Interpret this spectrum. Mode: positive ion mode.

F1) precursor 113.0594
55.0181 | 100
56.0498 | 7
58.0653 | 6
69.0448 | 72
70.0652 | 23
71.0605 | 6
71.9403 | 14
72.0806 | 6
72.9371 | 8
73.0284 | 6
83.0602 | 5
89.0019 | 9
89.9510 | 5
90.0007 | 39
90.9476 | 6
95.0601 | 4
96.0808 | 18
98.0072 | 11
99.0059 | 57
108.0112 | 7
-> Small ions: 83.0602 C4H7N2+, 73.0284 C3H5O2+, 71.0605 C3H7N2+, 69.0448 C3H5N2+, 56.0498 C3H6N+, 55.0181 C3H3O+. Retention time: 14.1 min.

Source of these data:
Organism: Homo sapiens
Material: urine
Method: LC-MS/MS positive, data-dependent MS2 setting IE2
Treatment: nonsmokers
Project: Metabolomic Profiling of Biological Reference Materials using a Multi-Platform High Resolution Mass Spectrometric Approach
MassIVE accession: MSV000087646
